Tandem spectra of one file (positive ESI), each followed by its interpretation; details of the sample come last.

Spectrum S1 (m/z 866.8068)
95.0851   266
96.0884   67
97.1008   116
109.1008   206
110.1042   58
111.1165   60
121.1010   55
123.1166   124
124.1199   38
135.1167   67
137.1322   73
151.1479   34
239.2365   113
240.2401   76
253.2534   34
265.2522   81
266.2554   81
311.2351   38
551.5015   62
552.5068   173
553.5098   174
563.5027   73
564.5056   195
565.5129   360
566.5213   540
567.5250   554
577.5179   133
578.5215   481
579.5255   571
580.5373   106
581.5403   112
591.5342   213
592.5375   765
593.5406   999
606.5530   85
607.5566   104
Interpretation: Best ion formula, uncertain: C54H106NO6+. What was isolated is the M+2 isotope of that ion. RT 71.5 min.

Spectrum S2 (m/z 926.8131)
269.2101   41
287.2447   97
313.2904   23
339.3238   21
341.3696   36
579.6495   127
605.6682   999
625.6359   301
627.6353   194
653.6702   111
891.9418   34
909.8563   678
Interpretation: The ion is C59H108NO6+. This scan alone may not settle the call. RT 71.2 min.

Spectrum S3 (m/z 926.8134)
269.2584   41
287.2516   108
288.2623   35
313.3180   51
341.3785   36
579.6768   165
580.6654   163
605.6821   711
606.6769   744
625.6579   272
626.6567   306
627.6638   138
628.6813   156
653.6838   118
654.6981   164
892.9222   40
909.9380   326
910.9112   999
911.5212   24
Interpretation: Best ion formula, uncertain: C59H108NO6+. RT 71.2 min.

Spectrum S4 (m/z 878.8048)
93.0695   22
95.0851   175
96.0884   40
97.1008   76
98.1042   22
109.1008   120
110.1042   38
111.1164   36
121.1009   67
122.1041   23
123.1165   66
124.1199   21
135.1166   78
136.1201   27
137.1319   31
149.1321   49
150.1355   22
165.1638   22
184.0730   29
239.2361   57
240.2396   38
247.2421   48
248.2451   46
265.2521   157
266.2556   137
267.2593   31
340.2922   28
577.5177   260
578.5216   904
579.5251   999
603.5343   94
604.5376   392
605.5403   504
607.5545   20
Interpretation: Small ions: 135.1166 C10H15+, 123.1165 C9H15+, 121.1009 C9H13+, 109.1008 C8H13+, 97.1008 C7H13+, 95.0851 C7H11+. RT 71.1 min.

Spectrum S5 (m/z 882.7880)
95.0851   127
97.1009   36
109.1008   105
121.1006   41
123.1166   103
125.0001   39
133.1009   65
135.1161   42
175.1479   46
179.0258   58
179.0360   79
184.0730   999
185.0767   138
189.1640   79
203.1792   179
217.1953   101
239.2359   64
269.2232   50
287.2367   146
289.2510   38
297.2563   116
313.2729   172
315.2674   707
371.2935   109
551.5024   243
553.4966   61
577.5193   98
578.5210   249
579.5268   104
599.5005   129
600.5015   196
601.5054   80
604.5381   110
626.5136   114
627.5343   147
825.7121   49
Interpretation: Small ions: 133.1009 C10H13+, 123.1166 C9H15+, 109.1008 C8H13+, 95.0851 C7H11+. RT 71.0 min.

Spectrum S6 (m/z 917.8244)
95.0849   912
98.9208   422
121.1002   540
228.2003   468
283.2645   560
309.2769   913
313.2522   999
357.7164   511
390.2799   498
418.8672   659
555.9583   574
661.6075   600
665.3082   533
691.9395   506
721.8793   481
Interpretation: Best ion formula, uncertain: C57H109N2O6+. This scan alone may not settle the call. RT 71.1 min.

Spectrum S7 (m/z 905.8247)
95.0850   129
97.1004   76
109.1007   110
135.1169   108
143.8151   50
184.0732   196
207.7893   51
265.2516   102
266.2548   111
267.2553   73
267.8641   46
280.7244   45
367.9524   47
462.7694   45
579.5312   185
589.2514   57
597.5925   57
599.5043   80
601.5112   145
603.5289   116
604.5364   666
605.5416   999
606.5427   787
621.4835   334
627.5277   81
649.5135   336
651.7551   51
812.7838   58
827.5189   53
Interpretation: Best ion formula, uncertain: C56H109N2O6+. This ion alone may not settle the call. Confidence 0.58. RT 71.2 min.

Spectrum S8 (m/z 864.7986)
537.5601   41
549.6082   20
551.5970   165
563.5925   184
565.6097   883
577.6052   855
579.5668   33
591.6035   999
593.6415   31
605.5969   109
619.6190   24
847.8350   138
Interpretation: The ion is C54H106NO6+. This scan alone may not settle the call. RT 71.4 min.

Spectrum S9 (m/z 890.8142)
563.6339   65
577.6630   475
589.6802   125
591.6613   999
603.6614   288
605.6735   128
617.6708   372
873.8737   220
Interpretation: The ion is C56H108NO6+. This scan alone may not settle the call. RT 71.5 min.

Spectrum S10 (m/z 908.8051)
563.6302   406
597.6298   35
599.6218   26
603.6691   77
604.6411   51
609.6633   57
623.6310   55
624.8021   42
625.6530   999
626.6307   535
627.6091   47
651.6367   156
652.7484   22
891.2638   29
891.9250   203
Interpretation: Best ion formula, uncertain: C59H106NO5+. This ion alone may not settle the call. RT 71.3 min.

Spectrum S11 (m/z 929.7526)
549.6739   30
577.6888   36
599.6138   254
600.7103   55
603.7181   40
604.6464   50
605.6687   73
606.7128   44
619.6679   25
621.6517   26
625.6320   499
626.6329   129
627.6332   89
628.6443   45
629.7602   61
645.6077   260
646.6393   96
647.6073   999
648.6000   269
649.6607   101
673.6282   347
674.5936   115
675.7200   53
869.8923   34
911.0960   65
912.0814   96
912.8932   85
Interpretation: Best ion formula, uncertain: C59H102NaO6+. RT 70.6 min.

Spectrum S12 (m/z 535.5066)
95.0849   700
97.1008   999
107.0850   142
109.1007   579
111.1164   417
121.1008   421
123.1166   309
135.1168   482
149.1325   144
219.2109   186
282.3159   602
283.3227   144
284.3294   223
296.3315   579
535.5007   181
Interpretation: Small ions: 149.1325 C11H17+, 135.1168 C10H15+, 123.1166 C9H15+, 121.1008 C9H13+, 111.1164 C8H15+, 109.1007 C8H13+, 97.1008 C7H13+, 95.0849 C7H11+. RT 71.0 min.

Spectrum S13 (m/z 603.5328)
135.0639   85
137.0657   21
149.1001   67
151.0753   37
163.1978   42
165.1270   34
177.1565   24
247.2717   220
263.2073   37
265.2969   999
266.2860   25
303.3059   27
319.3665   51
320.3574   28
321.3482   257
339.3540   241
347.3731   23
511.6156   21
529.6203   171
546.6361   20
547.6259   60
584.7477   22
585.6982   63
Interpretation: The ion is C39H71O4+. This scan alone may not settle the call. RT 70.5 min.

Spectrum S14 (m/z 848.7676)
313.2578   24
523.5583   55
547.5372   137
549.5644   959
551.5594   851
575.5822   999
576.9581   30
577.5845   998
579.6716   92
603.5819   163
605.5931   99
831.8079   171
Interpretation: Best ion formula, uncertain: C53H102NO6+. This scan alone may not settle the call. RT 70.8 min.

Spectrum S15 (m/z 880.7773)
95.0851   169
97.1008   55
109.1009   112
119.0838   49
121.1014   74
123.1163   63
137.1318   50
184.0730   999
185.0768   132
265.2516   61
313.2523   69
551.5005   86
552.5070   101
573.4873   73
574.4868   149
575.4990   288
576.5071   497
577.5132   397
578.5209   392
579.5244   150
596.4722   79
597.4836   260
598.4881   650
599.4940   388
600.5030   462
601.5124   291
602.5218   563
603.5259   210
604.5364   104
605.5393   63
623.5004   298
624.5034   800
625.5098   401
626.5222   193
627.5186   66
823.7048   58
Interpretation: Small ions: 123.1163 C9H15+, 121.1014 C9H13+, 109.1009 C8H13+, 97.1008 C7H13+, 95.0851 C7H11+. RT 70.7 min.

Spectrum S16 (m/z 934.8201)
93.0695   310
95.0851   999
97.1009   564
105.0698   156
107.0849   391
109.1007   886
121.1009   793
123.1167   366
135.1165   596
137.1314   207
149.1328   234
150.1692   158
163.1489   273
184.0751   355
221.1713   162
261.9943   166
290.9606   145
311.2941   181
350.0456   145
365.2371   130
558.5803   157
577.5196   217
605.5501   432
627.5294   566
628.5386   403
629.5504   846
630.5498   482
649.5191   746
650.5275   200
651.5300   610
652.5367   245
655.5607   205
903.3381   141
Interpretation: Small ions: 135.1165 C10H15+, 123.1167 C9H15+, 121.1009 C9H13+, 109.1007 C8H13+, 107.0849 C8H11+, 97.1009 C7H13+, 95.0851 C7H11+, 93.0695 C7H9+. RT 71.5 min.

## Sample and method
Organism: Homo sapiens
MS platform: LTQ Orbitrap Velos
Material: Calu-3 2B4 cells
Method: lipidomics, positive mode
Time: 24 hours
Treatment: MERS-CoV delta4b mutant infection
Title: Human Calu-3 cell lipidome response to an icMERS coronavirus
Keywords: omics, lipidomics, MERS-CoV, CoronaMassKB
